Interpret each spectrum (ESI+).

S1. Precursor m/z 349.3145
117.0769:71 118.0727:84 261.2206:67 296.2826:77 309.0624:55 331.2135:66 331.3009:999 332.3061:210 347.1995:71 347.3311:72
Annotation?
Candidate ion formulas, none certain: C23H41O2+ 0.62. If right, neutral C23H40O2, [M+H]+. Under C23H41O2+: fragment formulas: 331.3009 C23H39O+, 261.2206 C18H29O+. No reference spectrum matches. Observed at 493 s.

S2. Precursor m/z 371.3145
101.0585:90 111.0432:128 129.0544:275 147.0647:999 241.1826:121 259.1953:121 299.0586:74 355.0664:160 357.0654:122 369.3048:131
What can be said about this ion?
Ion formula probably C22H43O4+. Observed at 499 s.
Peaks: m/z 241.1826 C14H25O3+; m/z 147.0647 C6H11O4+; m/z 129.0544 C6H9O3+; m/z 111.0432 C6H7O2+; m/z 101.0585 C5H9O2+

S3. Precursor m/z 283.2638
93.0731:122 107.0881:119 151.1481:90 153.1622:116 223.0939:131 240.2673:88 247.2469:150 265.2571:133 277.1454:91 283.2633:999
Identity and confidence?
The ion is C18H35O2+. This scan alone may not settle the call. Observed at 470 s.

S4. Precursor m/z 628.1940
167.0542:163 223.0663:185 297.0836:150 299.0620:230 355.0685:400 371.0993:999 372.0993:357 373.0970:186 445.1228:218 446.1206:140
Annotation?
Ion formula probably C27H34NO16+. Observed at 478 s.
Peaks: m/z 373.0970 C12H21O13+; m/z 371.0993 C16H19O10+; m/z 299.0620 C9H15O11+; m/z 297.0836 C10H17O10+; m/z 167.0542 C5H11O6+

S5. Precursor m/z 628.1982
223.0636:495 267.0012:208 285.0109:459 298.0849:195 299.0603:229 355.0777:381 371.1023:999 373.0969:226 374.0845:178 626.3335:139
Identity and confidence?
Likely siloxane background ion. This scan alone may not settle the call. Observed at 479 s.

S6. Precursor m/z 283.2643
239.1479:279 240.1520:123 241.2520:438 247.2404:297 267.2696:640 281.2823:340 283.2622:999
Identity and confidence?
Ion formula probably C18H35O2+. Observed at 468 s.

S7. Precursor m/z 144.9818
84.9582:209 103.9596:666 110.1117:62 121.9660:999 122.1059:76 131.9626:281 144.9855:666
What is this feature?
Likely inorganic or metal-containing ion. Observed at 482 s.

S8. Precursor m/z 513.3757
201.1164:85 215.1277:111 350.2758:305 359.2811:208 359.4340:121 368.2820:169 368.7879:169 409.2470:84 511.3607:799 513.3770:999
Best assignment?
Ion formula probably C27H54NaO7+. This ion alone may not settle the call. Observed at 465 s.

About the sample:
Mass spectrometer: maXis
Run details: method: C18 reverse phase, ESI positive, maXis; run type: blank
Study: Shiseido skin samples
Tags: skin, beauty products
